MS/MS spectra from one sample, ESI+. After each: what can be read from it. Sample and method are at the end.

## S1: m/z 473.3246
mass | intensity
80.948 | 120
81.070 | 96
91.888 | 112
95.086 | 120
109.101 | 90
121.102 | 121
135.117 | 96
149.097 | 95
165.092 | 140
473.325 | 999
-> [M+Na]+ of C27H46O5, probably trihydroxycholestanoic acid, CC(CCCC(C)C1CCC2C3C(O)CC4CC(O)CCC4(C)C3CC(O)C12C)C(=O)O. Likely class: Steroids and steroid derivatives. This ion alone may not settle the call. Elutes at 5.0 min.
Peak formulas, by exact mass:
  m/z 81.070 C6H9+
  m/z 95.086 C7H11+
  m/z 109.101 C8H13+
  m/z 121.102 C9H13+
  m/z 135.117 C10H15+
  m/z 149.097 C10H13O+
  m/z 165.092 C10H13O2+
  m/z 473.325 C27H46NaO5+ precursor

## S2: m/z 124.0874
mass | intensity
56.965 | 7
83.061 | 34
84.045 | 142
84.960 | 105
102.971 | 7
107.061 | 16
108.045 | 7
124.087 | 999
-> Best ion formula, uncertain: C6H10N3+. This spectrum alone may not be enough to confirm it. Elutes at 5.0 min.

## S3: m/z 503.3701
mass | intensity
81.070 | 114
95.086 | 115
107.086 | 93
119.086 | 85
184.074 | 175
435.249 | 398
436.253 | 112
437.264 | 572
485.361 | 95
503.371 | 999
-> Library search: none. Formula: undetermined. Precursor loses H2O to 485.361. Small ions: 119.086 C9H11+, 107.086 C8H11+, 95.086 C7H11+, 81.070 C6H9+. Elutes at 5.0 min.

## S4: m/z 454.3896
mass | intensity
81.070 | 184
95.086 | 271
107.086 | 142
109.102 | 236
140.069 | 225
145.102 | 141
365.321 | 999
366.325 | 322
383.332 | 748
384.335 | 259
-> Likely 5beta-cholestane-3alpha,7alpha,12alpha,26-tetrol, CC(CO)CCCC(C)C1CCC2C3C(O)CC4CC(O)CCC4(C)C3CC(O)C12C or a close isomer (C27H48O4, [M+NH4]+). Likely class: Steroids and steroid derivatives. Elutes at 5.0 min.
Peak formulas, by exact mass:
  m/z 81.070 C6H9+
  m/z 95.086 C7H11+
  m/z 107.086 C8H11+
  m/z 109.102 C8H13+
  m/z 145.102 C11H13+
  m/z 365.321 C27H41+ (loss of H11NO4)
  m/z 383.332 C27H43O+ (loss of H9NO3)
Chance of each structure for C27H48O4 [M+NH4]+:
  Cholestane-3,7,12,25-tetrol, CC(CCCC(C)(C)O)C1CCC2C3C(O)CC4CC(O)CCC4(C)C3CC(O)C12C 0.11
  5beta-cholestane-3alpha,7alpha,12alpha,26-tetrol, CC(CO)CCCC(C)C1CCC2C3C(O)CC4CC(O)CCC4(C)C3CC(O)C12C 0.08
  5beta-cholestane-3alpha,7alpha,12alpha,24-tetrol, CC(C)C(O)CCC(C)C1CCC2C3C(O)CC4CC(O)CCC4(C)C3CC(O)C12C 0.05
  5beta-Cholestane-3alpha,7alpha,12alpha,23-tetrol, CC(C)CC(O)CC(C)C1CCC2C3C(O)CC4CC(O)CCC4(C)C3CC(O)C12C 0.03
  none of these 0.73

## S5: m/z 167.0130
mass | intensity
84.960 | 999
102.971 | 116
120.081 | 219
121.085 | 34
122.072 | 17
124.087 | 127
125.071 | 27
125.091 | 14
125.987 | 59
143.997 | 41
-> Reads as calcium adduct ion (CaC5H7N2O2+). Elutes at 5.0 min.

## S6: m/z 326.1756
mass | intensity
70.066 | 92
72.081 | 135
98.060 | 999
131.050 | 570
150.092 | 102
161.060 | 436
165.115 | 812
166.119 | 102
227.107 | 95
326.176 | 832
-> [M+H]+ of C20H23NO3, probably O=C(C=CC=CCCC=Cc1ccc2c(c1)OCO2)N1CCCC1. Likely class: Benzodioxoles. Elutes at 5.0 min.
Peak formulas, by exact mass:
  m/z 70.066 C4H8N+ pyrrolinium (proline/pyrrolidine immonium)
  m/z 72.081 C4H10N+ (piece *N1CCCC1)
  m/z 98.060 C5H8NO+ (piece *C(=O)N1CCCC1)
  m/z 131.050 C9H7O+ (loss of C11H17NO2)
  m/z 150.092 C9H12NO+ (piece *C=CC=CC(=O)N1CCCC1)
  m/z 161.060 C10H9O2+ (piece *CC=Cc1ccc2c(c1)OCO2)
  m/z 165.115 C10H15NO+•
  m/z 227.107 C15H15O2+ (piece *C=CC=CCCC=Cc1ccc2c(c1)OCO2)
  m/z 326.176 C20H24NO3+ precursor
Chance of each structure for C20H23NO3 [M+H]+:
  O=C(C=CC=CCCC=Cc1ccc2c(c1)OCO2)N1CCCC1 0.71
  none of these 0.29

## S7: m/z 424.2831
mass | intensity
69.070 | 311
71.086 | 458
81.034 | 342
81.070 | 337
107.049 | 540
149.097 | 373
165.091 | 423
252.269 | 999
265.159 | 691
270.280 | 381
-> Likely formula C20H42NO6P ([M+H]+, ion C20H43NO6P+). Likely class: Glycerophospholipids. A better scan would help confirm this. Elutes at 5.1 min.
Peak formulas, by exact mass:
  m/z 69.070 C5H9+
  m/z 71.086 C5H11+
  m/z 81.034 C5H5O+
  m/z 81.070 C6H9+
  m/z 107.049 C7H7O+
  m/z 149.097 C10H13O+
  m/z 165.091 C10H13O2+
  m/z 252.269 C17H34N+ (loss of C3H9O6P)
  m/z 270.280 C17H36NO+ (loss of C3H7O5P)

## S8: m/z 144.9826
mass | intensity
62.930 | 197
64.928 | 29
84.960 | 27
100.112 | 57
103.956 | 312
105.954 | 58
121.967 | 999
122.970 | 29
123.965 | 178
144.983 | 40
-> Reads as inorganic or metal-containing ion. Elutes at 5.1 min.

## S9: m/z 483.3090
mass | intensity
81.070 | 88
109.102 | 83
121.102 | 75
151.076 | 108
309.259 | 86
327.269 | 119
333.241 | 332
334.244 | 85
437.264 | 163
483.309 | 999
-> Best ion formula, uncertain: C28H44NaO5+. This ion alone may not settle the call. Elutes at 5.1 min.
Peak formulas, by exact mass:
  m/z 81.070 C6H9+
  m/z 109.102 C8H13+
  m/z 121.102 C9H13+
  m/z 151.076 C9H11O2+
  m/z 309.259 C23H33+ (loss of C5H11NaO5)
  m/z 327.269 C23H35O+ (loss of C5H9NaO4)
  m/z 333.241 C19H34NaO3+ (loss of C9H10O2)
  m/z 483.309 C28H44NaO5+ precursor

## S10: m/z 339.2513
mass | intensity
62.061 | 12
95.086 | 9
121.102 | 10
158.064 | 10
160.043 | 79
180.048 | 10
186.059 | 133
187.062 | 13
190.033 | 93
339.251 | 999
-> Best ion formula, uncertain: C18H36NaO4+. Elutes at 5.1 min.

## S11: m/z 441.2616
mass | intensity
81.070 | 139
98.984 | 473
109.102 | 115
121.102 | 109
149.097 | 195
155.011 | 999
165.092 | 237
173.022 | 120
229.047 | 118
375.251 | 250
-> Tentatively the lipid LPG O-14:1 (C20H41O8P, [M+H]+). Elutes at 5.1 min.
Peak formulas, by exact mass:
  m/z 81.070 C6H9+
  m/z 98.984 H4O4P+
  m/z 109.102 C8H13+
  m/z 121.102 C9H13+
  m/z 149.097 C10H13O+
  m/z 155.011 C3H8O5P+
  m/z 165.092 C10H13O2+
  m/z 173.022 C3H10O6P+
  m/z 229.047 C6H14O7P+

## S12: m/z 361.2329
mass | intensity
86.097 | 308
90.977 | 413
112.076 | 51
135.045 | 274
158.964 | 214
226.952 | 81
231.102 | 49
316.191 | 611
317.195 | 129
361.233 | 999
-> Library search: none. Formula: undetermined. Small ions: 112.076 C6H10NO+, 86.097 C5H12N+. Possible markers: 86.097 (leucine or isoleucine immonium). Elutes at 5.1 min.

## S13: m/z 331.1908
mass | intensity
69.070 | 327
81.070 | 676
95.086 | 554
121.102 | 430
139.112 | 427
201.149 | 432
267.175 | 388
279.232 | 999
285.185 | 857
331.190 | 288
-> The ion is C20H27O4+. Elutes at 5.1 min.
Peak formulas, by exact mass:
  m/z 69.070 C5H9+
  m/z 81.070 C6H9+
  m/z 95.086 C7H11+
  m/z 121.102 C9H13+
  m/z 139.112 C9H15O+ (loss of C11H12O3)
  m/z 201.149 C11H21O3+ (loss of C9H6O)
  m/z 267.175 C19H23O+ (loss of CH2O2 + H2O)
  m/z 285.185 C19H25O2+ (loss of CH2O2)
  m/z 331.190 C20H27O4+ precursor

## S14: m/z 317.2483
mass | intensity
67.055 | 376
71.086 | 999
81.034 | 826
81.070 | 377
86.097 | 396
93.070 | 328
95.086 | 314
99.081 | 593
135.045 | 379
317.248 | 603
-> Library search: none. Formula: undetermined. Small ions: 99.081 C6H11O+, 95.086 C7H11+, 93.070 C7H9+, 86.097 C5H12N+, 81.070 C6H9+, 81.034 C5H5O+, 71.086 C5H11+, 67.055 C5H7+. Possible markers: 86.097 (leucine or isoleucine immonium). Elutes at 5.1 min.

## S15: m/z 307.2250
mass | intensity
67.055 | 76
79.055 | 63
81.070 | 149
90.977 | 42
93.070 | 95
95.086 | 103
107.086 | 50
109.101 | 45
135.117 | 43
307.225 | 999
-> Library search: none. Formula: undetermined. Small ions: 109.101 C8H13+, 107.086 C8H11+, 95.086 C7H11+, 93.070 C7H9+, 81.070 C6H9+, 79.055 C6H7+, 67.055 C5H7+. Elutes at 5.1 min.

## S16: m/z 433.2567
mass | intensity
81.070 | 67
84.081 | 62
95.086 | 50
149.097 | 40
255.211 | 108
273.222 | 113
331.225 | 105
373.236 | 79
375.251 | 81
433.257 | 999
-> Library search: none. Formula: undetermined. Precursor loses C2H4O2 to 373.236. Small ions: 149.097 C10H13O+, 95.086 C7H11+, 84.081 C5H10N+, 81.070 C6H9+. Possible markers: 84.081 (lysine or pipecolate immonium). Elutes at 5.1 min.

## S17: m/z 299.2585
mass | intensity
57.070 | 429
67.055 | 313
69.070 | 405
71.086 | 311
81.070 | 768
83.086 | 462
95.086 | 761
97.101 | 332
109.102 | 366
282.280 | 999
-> The ion is C18H35O3+. Elutes at 5.1 min.
Peak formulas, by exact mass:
  m/z 57.070 C4H9+
  m/z 67.055 C5H7+
  m/z 69.070 C5H9+
  m/z 71.086 C5H11+
  m/z 81.070 C6H9+
  m/z 83.086 C6H11+
  m/z 95.086 C7H11+
  m/z 97.101 C7H13+
  m/z 109.102 C8H13+ (loss of C10H22O3)

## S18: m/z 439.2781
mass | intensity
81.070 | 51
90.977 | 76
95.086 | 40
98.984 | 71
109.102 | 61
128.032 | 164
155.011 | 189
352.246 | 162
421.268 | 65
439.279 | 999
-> Likely formula C21H40N2O6 ([M+Na]+, ion C21H40N2NaO6+). A better scan would help confirm this. Elutes at 5.1 min.
Peak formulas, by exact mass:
  m/z 81.070 C6H9+
  m/z 95.086 C7H11+
  m/z 109.102 C8H13+
  m/z 128.032 C3H7NNaO3+
  m/z 352.246 C18H35NNaO4+ (loss of C3H5NO2)
  m/z 421.268 C21H38N2NaO5+ (loss of H2O)
  m/z 439.279 C21H40N2NaO6+ precursor

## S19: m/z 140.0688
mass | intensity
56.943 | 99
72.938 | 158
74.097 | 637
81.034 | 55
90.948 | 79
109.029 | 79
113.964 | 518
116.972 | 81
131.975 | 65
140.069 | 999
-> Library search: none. Formula: undetermined. Elutes at 5.2 min.

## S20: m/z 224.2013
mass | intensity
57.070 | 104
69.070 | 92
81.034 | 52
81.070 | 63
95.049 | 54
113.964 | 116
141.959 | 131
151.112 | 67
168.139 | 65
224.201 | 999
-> The ion is C14H26NO+. Elutes at 5.2 min.
Peak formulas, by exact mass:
  m/z 57.070 C4H9+ (loss of C10H17NO)
  m/z 69.070 C5H9+ (loss of C9H17NO)
  m/z 81.034 C5H5O+ (loss of C9H21N)
  m/z 81.070 C6H9+ (loss of C8H17NO)
  m/z 95.049 C6H7O+ (loss of C8H19N)
  m/z 151.112 C10H15O+ (loss of C4H11N)
  m/z 168.139 C10H18NO+ (loss of C4H8)
  m/z 224.201 C14H26NO+ precursor

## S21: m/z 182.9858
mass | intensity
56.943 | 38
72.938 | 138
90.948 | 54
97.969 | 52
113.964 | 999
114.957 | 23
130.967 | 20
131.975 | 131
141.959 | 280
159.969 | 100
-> Reads as inorganic or metal-containing ion. Elutes at 5.2 min.

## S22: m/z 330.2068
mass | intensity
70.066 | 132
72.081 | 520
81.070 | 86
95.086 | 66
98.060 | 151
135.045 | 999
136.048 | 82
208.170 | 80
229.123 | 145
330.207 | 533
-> Tentatively Piperamide-C9:1, O=C(CCCCCCC=Cc1ccc2c(c1)OCO2)N1CCCC1 (C20H27NO3, [M+H]+). Likely class: Benzodioxoles. Elutes at 5.3 min.
Peak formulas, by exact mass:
  m/z 70.066 C4H8N+
  m/z 72.081 C4H10N+
  m/z 81.070 C6H9+
  m/z 95.086 C7H11+
  m/z 98.060 C5H8NO+
  m/z 135.045 C8H7O2+ (loss of C12H21NO)
  m/z 208.170 C13H22NO+ (loss of C7H6O2)
  m/z 229.123 C15H17O2+ (loss of C5H11NO)
  m/z 330.207 C20H28NO3+ precursor
Chance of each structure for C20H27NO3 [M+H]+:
  Piperamide-C9:1, O=C(CCCCCCC=Cc1ccc2c(c1)OCO2)N1CCCC1 0.65
  none of these 0.35

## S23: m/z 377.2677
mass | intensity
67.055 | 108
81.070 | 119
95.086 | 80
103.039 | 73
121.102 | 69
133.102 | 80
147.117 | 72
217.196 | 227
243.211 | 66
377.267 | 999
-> Best ion formula, uncertain: C21H38NaO4+. Elutes at 5.3 min.
Peak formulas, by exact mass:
  m/z 67.055 C5H7+
  m/z 81.070 C6H9+
  m/z 95.086 C7H11+
  m/z 103.039 C4H7O3+
  m/z 121.102 C9H13+
  m/z 133.102 C10H13+
  m/z 147.117 C11H15+
  m/z 217.196 C16H25+ (loss of C5H13NaO4)
  m/z 243.211 C18H27+ (loss of C3H11NaO4)
  m/z 377.267 C21H38NaO4+ precursor

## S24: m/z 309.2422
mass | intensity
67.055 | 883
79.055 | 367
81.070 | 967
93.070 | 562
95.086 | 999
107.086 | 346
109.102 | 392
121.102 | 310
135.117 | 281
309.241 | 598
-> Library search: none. Tentative formulas, best first: C19H33O3+ (100% of fragment height). If C19H33O3+: fragment formulas: 135.117 C10H15+, 121.102 C9H13+, 109.102 C8H13+, 107.086 C8H11+, 95.086 C7H11+, 93.070 C7H9+, 81.070 C6H9+, 79.055 C6H7+, 67.055 C5H7+. Elutes at 5.3 min.

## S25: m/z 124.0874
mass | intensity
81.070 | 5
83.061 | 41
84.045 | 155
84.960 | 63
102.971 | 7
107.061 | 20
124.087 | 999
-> Best ion formula, uncertain: C6H10N3+. Elutes at 5.4 min.

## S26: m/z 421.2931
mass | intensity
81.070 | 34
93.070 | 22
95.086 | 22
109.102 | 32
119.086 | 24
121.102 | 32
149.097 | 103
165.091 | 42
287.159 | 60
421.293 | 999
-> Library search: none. Formula: undetermined. Small ions: 149.097 C10H13O+, 121.102 C9H13+, 119.086 C9H11+, 109.102 C8H13+, 95.086 C7H11+, 93.070 C7H9+, 81.070 C6H9+. Elutes at 5.4 min.

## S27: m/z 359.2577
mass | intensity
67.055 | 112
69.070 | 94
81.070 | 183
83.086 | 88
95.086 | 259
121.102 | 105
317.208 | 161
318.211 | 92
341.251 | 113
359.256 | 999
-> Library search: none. Formula: undetermined. Small ions: 121.102 C9H13+, 95.086 C7H11+, 83.086 C6H11+, 81.070 C6H9+, 69.070 C5H9+, 67.055 C5H7+. Elutes at 5.4 min.

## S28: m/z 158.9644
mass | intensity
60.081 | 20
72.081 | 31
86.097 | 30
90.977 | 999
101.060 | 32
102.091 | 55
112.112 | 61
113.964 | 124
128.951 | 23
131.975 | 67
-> Reads as inorganic or metal-containing ion. A better scan would help confirm this. Elutes at 5.4 min.

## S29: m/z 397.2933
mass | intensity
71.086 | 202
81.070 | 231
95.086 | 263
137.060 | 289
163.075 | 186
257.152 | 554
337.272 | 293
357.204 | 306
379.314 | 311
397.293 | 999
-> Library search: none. Formula: undetermined. Precursor loses C2H4O2 to 337.272. Small ions: 95.086 C7H11+, 81.070 C6H9+, 71.086 C5H11+. Elutes at 5.4 min.

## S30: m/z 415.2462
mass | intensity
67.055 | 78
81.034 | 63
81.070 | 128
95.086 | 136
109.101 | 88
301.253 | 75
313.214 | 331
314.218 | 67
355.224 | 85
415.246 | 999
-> Likely formula C23H36O5 ([M+Na]+, ion C23H36NaO5+). Elutes at 5.4 min.
Peak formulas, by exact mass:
  m/z 67.055 C5H7+
  m/z 81.034 C5H5O+
  m/z 81.070 C6H9+
  m/z 95.086 C7H11+
  m/z 109.101 C8H13+
  m/z 301.253 C21H33O+ (loss of C2H3NaO4)
  m/z 313.214 C19H30NaO2+ (loss of C4H6O3)
  m/z 355.224 C21H32NaO3+ (loss of C2H4O2)
  m/z 415.246 C23H36NaO5+ precursor

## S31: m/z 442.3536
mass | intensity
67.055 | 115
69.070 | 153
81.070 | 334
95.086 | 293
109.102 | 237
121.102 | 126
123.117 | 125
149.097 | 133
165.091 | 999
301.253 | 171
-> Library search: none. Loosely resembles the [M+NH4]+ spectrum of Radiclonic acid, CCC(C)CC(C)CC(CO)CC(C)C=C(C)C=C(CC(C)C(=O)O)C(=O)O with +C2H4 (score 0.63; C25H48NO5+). Tentative formulas, best first: C25H48NO5+ (91% of fragment height). If C25H48NO5+: fragment formulas: 165.091 C10H13O2+, 149.097 C10H13O+, 123.117 C9H15+, 121.102 C9H13+, 109.102 C8H13+, 95.086 C7H11+, 81.070 C6H9+, 69.070 C5H9+, 67.055 C5H7+. Elutes at 5.4 min.

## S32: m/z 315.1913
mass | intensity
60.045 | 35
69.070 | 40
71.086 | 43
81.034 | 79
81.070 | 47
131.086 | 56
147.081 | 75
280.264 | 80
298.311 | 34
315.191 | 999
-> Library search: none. Formula: undetermined. Small ions: 131.086 C10H11+, 81.070 C6H9+, 81.034 C5H5O+, 71.086 C5H11+, 69.070 C5H9+, 60.045 C2H6NO+. Elutes at 5.5 min.

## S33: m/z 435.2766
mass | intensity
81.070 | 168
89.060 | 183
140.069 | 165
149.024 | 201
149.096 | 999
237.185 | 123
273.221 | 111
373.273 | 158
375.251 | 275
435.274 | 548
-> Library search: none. Formula: undetermined. Small ions: 149.096 C10H13O+, 89.060 C4H9O2+, 81.070 C6H9+. Possible markers: 89.060 (polyethylene glycol unit). Elutes at 5.6 min.

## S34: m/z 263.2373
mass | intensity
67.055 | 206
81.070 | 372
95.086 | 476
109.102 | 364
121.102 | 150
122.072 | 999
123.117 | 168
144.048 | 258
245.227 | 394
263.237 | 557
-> The ion is C18H31O+. Elutes at 5.6 min.
Peak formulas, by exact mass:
  m/z 67.055 C5H7+ (loss of C13H24O)
  m/z 81.070 C6H9+ (loss of C12H22O)
  m/z 95.086 C7H11+ (loss of C11H20O)
  m/z 109.102 C8H13+ (loss of C10H18O)
  m/z 121.102 C9H13+ (loss of C9H18O)
  m/z 123.117 C9H15+ (loss of C9H16O)
  m/z 245.227 C18H29+ (loss of H2O)
  m/z 263.237 C18H31O+ precursor

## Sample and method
Source: Homo sapiens
Instrument: Q Exactive
Sample: treatment: omnivore diet; material form: lyophilized; material: feces; extract: methanol-water (1:1); method: Q Exactive, C18 reverse phase, positive mode
Dataset: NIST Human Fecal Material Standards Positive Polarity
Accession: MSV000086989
